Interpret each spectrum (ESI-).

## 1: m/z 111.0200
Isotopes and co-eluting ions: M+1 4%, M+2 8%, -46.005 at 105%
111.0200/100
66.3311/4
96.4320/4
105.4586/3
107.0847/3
The ion is C4H3N2O2-. A better scan would help confirm this. tR 311 s. CE 40.

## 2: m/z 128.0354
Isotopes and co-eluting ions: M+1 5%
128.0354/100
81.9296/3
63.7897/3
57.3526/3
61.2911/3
Best ion formula, uncertain: C5H6NO3-. A better scan would help confirm this. tR 309 s. CE 40.

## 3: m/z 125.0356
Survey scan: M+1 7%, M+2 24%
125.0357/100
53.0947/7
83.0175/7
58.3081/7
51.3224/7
The ion is C5H5N2O2-. A better scan would help confirm this. tR 306 s. CE 40.

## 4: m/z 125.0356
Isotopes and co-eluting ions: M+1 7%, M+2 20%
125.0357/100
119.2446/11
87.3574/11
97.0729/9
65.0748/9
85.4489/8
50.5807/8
Best ion formula, uncertain: C5H5N2O2-. A better scan would help confirm this. tR 318 s. CE 40.

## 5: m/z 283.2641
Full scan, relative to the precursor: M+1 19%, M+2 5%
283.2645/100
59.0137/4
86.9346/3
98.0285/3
C18H35O2-; most likely C18H36O2 as [M-H]-. No structure assigned. tR 313 s. CE 40.

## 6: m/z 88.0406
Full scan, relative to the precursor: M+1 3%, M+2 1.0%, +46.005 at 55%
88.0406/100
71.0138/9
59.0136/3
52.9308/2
C3H6NO2-; most likely C3H7NO2 as [M-H]-. No structure assigned. tR 311 s. CE 40.
Fragment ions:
- 59.0136 C2H3O2- loss of CH3N
- 71.0138 C3H3O2- loss of NH3
- 88.0406 precursor
Ranked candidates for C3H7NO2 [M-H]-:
- beta-Alanine, NCCC(=O)O: 0.11
- something else: 0.89

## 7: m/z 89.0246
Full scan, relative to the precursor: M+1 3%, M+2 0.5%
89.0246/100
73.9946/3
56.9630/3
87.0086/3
Best ion formula, uncertain: C3H5O3-. tR 308 s. CE 40.

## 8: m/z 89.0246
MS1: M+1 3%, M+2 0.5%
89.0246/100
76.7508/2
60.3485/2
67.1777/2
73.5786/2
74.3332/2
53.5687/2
The ion is C3H5O3-. A better scan would help confirm this. tR 320 s. CE 40.

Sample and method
Sample origin: Mus musculus
Instrument: Thermo Q Exactive Orbitrap
Study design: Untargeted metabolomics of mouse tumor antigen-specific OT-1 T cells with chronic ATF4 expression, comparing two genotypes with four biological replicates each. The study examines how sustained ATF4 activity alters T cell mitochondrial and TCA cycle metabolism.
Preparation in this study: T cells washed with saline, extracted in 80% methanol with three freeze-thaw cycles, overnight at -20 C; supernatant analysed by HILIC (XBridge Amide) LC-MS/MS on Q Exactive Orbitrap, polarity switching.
Material: T cells
Extract: 80% methanol
Sample: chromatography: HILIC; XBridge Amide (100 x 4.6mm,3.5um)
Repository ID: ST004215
